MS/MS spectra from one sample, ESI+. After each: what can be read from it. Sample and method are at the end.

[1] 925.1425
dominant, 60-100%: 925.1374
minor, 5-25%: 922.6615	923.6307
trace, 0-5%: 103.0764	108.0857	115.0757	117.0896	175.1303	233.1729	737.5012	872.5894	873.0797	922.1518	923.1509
Small ions: 115.0757 C6H11O2+. tR 531 s.

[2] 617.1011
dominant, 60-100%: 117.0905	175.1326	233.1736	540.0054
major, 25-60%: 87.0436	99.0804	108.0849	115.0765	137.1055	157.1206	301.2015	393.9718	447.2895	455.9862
Small ions: 99.0804 C6H11O+, 87.0436 C4H7O2+. tR 532 s.

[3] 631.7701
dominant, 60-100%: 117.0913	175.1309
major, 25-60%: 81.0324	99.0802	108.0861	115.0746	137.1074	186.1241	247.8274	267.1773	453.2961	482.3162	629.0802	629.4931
Small ions: 137.1074 C8H13N2+, 117.0913 C6H13O2+, 99.0802 C6H11O+. tR 533 s.

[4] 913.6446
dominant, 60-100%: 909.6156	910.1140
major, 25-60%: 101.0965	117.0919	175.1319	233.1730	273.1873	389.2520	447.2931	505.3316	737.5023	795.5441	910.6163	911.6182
Small ions: 101.0965 C6H13O+. tR 533 s.

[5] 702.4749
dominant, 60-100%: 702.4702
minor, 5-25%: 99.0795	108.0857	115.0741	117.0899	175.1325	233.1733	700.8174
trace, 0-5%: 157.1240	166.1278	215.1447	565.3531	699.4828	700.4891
No confident match or formula. tR 533 s.

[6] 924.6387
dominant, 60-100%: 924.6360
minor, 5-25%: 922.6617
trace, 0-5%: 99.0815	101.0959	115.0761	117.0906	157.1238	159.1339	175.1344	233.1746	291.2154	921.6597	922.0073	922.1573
Small ions: 117.0906 C6H13O2+, 101.0959 C6H13O+. tR 533 s.

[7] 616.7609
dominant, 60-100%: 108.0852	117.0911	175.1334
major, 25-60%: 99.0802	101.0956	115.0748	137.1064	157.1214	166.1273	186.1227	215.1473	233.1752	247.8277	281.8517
Reads as inorganic or metal-containing ion. This scan alone may not settle the call. tR 534 s.

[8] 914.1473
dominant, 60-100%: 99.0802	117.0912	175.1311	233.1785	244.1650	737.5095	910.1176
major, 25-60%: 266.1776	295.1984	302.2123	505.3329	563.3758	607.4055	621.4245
Small ions: 117.0912 C6H13O2+, 99.0802 C6H11O+. tR 534 s.

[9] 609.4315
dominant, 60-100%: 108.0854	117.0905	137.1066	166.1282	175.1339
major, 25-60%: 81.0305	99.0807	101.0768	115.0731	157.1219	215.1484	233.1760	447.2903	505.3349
Small ions: 157.1219 C9H17O2+, 137.1066 C8H13N2+, 117.0905 C6H13O2+, 99.0807 C6H11O+. tR 535 s.

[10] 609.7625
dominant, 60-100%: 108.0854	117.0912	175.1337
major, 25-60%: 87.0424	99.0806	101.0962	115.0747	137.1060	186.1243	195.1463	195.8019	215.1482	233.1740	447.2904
Small ions: 117.0912 C6H13O2+, 101.0962 C6H13O+, 99.0806 C6H11O+. tR 535 s.

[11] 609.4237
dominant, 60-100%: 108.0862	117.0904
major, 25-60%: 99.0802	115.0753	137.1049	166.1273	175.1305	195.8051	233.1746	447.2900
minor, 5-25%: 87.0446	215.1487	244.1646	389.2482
Small ions: 115.0753 C6H11O2+, 99.0802 C6H11O+. tR 536 s.

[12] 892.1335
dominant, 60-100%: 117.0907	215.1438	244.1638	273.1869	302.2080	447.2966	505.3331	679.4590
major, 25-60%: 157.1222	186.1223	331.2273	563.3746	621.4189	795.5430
Small ions: 157.1222 C9H17O2+, 117.0907 C6H13O2+. tR 536 s.

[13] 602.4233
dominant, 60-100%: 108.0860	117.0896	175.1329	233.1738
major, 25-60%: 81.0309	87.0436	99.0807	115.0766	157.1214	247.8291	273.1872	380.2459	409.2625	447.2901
Small ions: 99.0807 C6H11O+, 87.0436 C4H7O2+. tR 537 s.

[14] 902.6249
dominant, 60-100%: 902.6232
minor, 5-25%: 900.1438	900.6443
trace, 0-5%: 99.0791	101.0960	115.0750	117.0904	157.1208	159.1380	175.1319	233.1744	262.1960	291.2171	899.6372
Small ions: 159.1380 C9H19O2+, 115.0750 C6H11O2+, 101.0960 C6H13O+. tR 538 s.

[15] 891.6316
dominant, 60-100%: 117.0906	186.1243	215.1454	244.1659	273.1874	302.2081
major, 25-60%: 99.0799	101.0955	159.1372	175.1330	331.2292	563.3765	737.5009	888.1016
Small ions: 117.0906 C6H13O2+. tR 539 s.

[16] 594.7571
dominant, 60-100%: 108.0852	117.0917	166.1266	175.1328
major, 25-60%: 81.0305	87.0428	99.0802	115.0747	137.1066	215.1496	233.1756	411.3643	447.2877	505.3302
Small ions: 137.1066 C8H13N2+, 99.0802 C6H11O+. tR 539 s.

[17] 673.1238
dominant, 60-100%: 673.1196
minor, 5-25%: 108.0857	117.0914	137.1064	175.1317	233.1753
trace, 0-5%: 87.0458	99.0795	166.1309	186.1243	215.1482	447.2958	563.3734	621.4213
Small ions: 137.1064 C8H13N2+, 117.0914 C6H13O2+. tR 539 s.

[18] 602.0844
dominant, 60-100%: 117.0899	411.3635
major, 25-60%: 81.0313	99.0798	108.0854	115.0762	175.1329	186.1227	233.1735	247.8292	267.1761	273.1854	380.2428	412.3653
No confident match or formula. tR 540 s.

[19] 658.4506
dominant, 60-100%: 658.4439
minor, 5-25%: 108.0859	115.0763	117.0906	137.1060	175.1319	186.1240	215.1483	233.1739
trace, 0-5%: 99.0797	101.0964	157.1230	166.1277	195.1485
Small ions: 117.0906 C6H13O2+, 101.0964 C6H13O+. tR 540 s.

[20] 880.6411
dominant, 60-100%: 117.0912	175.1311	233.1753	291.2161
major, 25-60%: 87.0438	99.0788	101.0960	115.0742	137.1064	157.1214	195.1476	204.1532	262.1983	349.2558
Small ions: 137.1064 C8H13N2+, 117.0912 C6H13O2+, 101.0960 C6H13O+, 87.0438 C4H7O2+. tR 541 s.

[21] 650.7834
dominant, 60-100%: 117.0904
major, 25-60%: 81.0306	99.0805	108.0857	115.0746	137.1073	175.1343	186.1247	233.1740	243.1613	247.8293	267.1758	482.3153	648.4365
Small ions: 137.1073 C8H13N2+, 99.0805 C6H11O+. tR 542 s.

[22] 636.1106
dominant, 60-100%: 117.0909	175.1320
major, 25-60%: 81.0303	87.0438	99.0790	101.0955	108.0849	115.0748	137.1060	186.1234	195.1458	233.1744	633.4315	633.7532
Small ions: 117.0909 C6H13O2+, 87.0438 C4H7O2+. tR 543 s.

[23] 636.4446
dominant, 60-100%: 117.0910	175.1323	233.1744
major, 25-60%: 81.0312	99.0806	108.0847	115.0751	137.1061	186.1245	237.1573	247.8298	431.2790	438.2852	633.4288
Small ions: 117.0910 C6H13O2+, 115.0751 C6H11O2+, 99.0806 C6H11O+. tR 544 s.

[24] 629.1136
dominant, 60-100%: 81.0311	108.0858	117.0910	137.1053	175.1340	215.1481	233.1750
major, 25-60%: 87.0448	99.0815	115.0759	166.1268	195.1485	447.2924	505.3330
Small ions: 117.0910 C6H13O2+. tR 544 s.

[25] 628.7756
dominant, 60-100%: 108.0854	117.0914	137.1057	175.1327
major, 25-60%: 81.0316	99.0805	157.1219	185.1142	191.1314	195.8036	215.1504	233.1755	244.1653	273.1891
Small ions: 157.1219 C9H17O2+, 117.0914 C6H13O2+, 99.0805 C6H11O+. tR 545 s.

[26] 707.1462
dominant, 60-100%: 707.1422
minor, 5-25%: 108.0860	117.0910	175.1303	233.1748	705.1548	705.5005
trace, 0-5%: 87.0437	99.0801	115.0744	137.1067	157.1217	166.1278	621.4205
Small ions: 157.1217 C9H17O2+, 137.1067 C8H13N2+, 117.0910 C6H13O2+, 99.0801 C6H11O+, 87.0437 C4H7O2+. tR 545 s.

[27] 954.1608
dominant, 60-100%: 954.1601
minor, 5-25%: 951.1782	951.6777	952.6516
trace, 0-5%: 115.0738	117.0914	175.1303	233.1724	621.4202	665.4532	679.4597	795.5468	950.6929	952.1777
Small ions: 117.0914 C6H13O2+. tR 546 s.

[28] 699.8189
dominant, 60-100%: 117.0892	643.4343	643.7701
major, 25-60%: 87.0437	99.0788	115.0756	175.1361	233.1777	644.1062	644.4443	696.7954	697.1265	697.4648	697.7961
Small ions: 115.0756 C6H11O2+, 87.0437 C4H7O2+. tR 546 s.

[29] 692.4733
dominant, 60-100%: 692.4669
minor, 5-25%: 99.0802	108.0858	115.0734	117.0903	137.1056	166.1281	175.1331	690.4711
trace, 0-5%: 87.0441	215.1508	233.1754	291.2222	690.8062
Small ions: 99.0802 C6H11O+, 87.0441 C4H7O2+. tR 546 s.
